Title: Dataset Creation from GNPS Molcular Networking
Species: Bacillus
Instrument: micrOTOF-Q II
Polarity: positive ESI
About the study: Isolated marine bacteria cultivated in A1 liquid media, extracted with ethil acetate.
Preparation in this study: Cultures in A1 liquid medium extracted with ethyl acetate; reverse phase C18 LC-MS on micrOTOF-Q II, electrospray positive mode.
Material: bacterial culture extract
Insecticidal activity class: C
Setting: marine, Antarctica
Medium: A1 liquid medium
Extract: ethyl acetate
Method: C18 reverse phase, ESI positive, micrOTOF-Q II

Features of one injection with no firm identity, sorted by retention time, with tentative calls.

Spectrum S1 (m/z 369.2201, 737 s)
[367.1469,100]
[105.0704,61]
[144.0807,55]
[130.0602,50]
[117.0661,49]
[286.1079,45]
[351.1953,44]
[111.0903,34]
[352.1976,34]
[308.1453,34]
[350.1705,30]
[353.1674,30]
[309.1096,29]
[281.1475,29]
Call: Unassigned.

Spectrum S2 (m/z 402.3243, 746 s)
[384.3108,100] (C22H42NO4+)
[385.3106,22]
[366.3003,10] (C22H40NO3+)
[136.0620,3]
[105.0651,3]
[348.2897,3]
[112.0742,2]
[367.3080,2]
[386.3140,2]
Call: Best ion formula, uncertain: C22H44NO5+. Estimated probability 0.63.

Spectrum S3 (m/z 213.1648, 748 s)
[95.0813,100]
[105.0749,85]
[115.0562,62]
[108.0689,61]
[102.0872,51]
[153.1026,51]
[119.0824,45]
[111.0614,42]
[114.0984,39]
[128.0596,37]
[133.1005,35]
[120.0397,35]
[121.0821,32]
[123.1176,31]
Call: No annotation.

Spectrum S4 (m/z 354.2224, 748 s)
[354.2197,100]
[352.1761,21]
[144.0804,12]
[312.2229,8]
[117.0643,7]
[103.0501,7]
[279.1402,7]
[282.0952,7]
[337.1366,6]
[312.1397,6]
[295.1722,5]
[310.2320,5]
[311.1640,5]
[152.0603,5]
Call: Losses from the precursor: CO2 to 310.2320.

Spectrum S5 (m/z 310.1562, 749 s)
[108.0434,100] (C6H6NO+)
[144.0788,84] (C10H10N+)
[117.0703,73] (C9H9+)
[97.0734,47]
[101.0557,40]
[130.0641,28] (C9H8N+)
[143.0722,23]
[115.0536,19] (C9H7+)
[308.1324,14]
[118.0671,14]
[293.1066,13]
[105.0374,11]
[145.0834,11]
[103.0552,11] (C8H7+)
Call: Best ion formula, uncertain: C18H20N3O2+. Estimated probability 0.60.

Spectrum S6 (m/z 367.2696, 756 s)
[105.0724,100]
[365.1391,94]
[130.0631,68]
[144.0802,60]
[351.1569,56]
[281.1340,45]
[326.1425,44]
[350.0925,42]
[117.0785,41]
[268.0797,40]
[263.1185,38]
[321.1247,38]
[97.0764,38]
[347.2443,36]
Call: By mass alone: 97.0764 C5H9N2+.

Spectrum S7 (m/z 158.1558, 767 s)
[102.0893,100] (C5H12NO+)
[130.0606,28]
[128.0312,6]
[103.0703,5]
[105.0161,5]
[94.0520,4]
Call: Ion C9H20NO+, likely [M+H]+ of C9H19NO; structure open. This scan alone may not settle the call. Estimated probability 0.85.

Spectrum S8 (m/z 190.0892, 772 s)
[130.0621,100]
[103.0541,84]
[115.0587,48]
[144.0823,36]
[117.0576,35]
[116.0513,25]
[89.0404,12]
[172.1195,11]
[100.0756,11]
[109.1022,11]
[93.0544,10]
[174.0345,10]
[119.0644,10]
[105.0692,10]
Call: Losses from the precursor: CH2O2 to 144.0823. By mass alone: 109.1022 C8H13+.

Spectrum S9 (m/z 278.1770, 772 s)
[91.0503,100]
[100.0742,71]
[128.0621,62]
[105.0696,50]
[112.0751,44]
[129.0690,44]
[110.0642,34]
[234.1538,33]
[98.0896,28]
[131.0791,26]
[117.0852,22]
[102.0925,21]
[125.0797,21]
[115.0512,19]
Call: Best ion formula, uncertain: C16H24NO3+.

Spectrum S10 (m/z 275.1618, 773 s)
[102.0898,100] (C5H12NO+)
[118.0856,68] (C5H12NO2+)
[105.0697,16] (C8H9+)
[119.0862,11]
[123.0768,9] (C3H11N2O3+)
[109.1009,7] (C8H13+)
[103.0911,7]
[100.0683,7]
[107.0783,7]
[91.0521,6] (C7H7+)
[148.1013,5]
[130.0841,5] (C6H12NO2+)
[146.0772,5]
[259.1419,4]
Call: Ion C12H23N2O5+, likely [M+H]+ of C12H22N2O5; structure open. Likely class: Carboxylic acids and derivatives. Estimated probability 0.82.

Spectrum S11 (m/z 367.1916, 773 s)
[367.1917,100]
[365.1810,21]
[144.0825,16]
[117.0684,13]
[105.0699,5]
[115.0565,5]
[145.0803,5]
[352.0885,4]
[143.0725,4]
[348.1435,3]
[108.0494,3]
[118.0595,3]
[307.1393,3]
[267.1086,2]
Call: Not annotated.

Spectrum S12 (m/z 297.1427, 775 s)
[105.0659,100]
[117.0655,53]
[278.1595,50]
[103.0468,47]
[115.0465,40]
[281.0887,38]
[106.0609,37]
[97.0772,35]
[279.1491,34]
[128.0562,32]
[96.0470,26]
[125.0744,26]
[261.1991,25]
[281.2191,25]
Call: The ion is C12H22N2NaO5+. This ion alone may not settle the call.

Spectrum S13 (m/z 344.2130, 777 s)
[344.2133,100] (precursor)
[105.0687,27] (C8H9+)
[144.0815,19] (C10H10N+)
[117.0684,8] (C9H9+)
[103.0524,3] (C8H7+)
[115.0557,3]
[106.0742,2]
[143.0741,2]
[145.0818,2]
[97.0726,2]
[201.1465,1]
[118.0695,1]
[310.2449,1]
[155.0647,1]
Call: Best ion formula, uncertain: C23H26N3+. Estimated probability 0.66.
Ranked candidates for C23H26N3 [M]+: Cc1c(C)[n+](CCc2c[nH]c3ccccc23)cn1CCc1ccccc1 0.13 | other 0.87

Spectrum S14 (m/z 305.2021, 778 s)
[305.2023,100] (precursor)
[105.0688,26] (C8H9+)
[103.0531,9] (C8H7+)
[106.0740,2]
[109.0779,1]
[110.0876,1]
Call: [M+H]+ of C21H24N2, probably Maritupirdine, Cc1ccc2c(c1)c1c(n2CCc2ccccc2)CCN(C)C1. Estimated probability 0.89.
Ranked candidates for C21H24N2 [M+H]+: Maritupirdine, Cc1ccc2c(c1)c1c(n2CCc2ccccc2)CCN(C)C1 0.89 | other 0.11

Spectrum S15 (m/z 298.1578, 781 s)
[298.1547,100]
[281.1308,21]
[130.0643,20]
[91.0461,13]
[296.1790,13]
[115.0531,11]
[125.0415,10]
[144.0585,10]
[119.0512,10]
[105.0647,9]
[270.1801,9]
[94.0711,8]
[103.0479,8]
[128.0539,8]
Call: Losses from the precursor: NH3 to 281.1308. Candidate ion formulas, none certain: C14H24N3O2S+ (score 0.74, explains 68%). Top candidate: [M+H]+ of C14H23N3O2S. Assuming C14H24N3O2S+: fragment formulas: 281.1308 C14H21N2O2S+, 144.0585 C5H10N3S+, 130.0643 C9H8N+, 128.0539 C6H10NS+, 125.0415 C7H9S+, 119.0512 C5H11OS+, 115.0531 C9H7+, 105.0647 C3H9N2O2+, 103.0479 C3H7N2O2+.

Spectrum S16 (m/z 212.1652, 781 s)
[115.0531,100] (C9H7+)
[142.1593,29] (C9H20N+)
[122.0958,20] (C8H12N+)
[116.0501,20]
[95.0816,19]
[107.0766,16]
[97.0997,15] (C7H13+)
[91.0522,15] (C7H7+)
[114.0478,13]
[140.0449,13]
[105.0307,13]
[117.0556,13]
[93.0522,12]
[132.0536,12]
Call: Best ion formula, uncertain: C12H22NO2+. Estimated probability 0.73.

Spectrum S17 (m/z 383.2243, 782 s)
[383.2246,100] (precursor)
[144.0815,41] (C10H10N+)
[97.0734,17]
[117.0689,8] (C9H9+)
[145.0831,4]
[143.0739,3]
[115.0545,3] (C9H7+)
[98.0751,1]
[118.0711,1]
[155.0606,1]
[381.2068,1]
Call: Best ion formula, uncertain: C25H27N4+. Estimated probability 0.81.
Ranked candidates for C25H27N4 [M]+: Cc1c(C)[n+](CCc2c[nH]c3ccccc23)cn1CCc1c[nH]c2ccccc12 0.30 | other 0.70

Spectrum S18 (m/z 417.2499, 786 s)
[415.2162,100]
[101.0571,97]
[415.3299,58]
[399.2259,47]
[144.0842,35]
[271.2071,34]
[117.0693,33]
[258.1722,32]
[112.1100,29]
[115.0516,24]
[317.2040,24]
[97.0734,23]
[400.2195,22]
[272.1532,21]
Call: Losses from the precursor: NH3 to 400.2195. By mass alone: 112.1100 C7H14N+.

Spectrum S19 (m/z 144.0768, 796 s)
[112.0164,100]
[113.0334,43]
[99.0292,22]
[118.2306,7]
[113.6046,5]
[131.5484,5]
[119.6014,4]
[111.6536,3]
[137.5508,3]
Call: Ion C5H10N3O2+, likely [M+H]+ of C5H9N3O2; structure open. Much of the strong signal is not assigned to this ion.

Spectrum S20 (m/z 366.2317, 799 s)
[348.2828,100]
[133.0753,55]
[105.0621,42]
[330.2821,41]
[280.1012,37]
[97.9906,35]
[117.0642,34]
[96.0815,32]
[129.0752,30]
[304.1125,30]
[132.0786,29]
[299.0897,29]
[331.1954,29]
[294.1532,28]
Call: Losses from the precursor: H2O + NH3 to 331.1954. By mass alone: 96.0815 C6H10N+.

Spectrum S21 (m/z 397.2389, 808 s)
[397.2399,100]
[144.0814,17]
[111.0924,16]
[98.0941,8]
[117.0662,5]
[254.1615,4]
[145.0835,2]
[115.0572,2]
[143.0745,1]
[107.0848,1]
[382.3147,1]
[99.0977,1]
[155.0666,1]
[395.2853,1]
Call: By mass alone: 111.0924 C6H11N2+, 98.0941 C6H12N+.

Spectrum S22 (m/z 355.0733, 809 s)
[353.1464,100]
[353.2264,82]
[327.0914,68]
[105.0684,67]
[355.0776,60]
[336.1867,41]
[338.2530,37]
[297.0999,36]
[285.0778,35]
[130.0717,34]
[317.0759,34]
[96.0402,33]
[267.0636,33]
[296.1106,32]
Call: Not annotated.

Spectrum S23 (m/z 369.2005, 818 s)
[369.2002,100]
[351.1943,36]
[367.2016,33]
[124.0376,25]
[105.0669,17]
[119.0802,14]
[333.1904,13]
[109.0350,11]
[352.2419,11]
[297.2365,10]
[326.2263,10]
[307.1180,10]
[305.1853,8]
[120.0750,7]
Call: Losses from the precursor: CH2O2 + H2O to 305.1853.

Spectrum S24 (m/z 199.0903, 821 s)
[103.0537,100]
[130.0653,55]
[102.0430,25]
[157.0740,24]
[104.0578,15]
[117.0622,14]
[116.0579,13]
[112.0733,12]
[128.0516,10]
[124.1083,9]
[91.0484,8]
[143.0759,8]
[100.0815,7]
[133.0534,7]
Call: Candidate ion formulas, none certain: C9H15N2OS+ (score 0.35, explains 43%).

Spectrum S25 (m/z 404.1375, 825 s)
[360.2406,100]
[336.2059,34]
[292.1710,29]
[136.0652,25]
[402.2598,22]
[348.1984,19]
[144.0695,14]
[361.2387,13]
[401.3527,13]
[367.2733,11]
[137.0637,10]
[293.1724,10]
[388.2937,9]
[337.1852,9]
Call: Best ion formula, uncertain: C16H23N5NaO4S+. This ion alone may not settle the call.

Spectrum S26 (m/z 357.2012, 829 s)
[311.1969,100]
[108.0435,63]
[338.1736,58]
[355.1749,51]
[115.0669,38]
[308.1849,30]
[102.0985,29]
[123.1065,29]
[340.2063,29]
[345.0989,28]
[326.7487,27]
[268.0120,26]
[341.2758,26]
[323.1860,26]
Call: Losses from the precursor: CH2O2 to 311.1969.

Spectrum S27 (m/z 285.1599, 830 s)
[98.0951,100] (C6H12N+)
[105.0689,34] (C8H9+)
[144.0822,31]
[130.0661,30] (C9H8N+)
[285.1628,21]
[103.0535,12] (C8H7+)
[104.0443,11]
[114.0886,10]
[110.9931,9]
[243.1521,9]
[128.0574,9]
[129.0676,9] (C10H9+)
[99.1229,9]
[117.0603,9]
Call: Ion C17H21N2O2+, likely [M+H]+ of C17H20N2O2; structure open. Estimated probability 0.70.

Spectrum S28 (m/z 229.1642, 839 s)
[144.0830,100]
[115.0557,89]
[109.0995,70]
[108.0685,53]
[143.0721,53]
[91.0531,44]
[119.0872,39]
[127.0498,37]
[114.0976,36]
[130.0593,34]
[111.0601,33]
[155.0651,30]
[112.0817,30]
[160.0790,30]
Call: Unknown.

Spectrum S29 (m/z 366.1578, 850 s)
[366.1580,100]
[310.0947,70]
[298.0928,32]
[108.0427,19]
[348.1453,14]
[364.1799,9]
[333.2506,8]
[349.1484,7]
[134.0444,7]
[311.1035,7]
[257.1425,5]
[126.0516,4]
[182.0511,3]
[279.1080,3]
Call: Losses from the precursor: H2O to 348.1453, C4H8 to 310.0947, C5H8 to 298.0928.
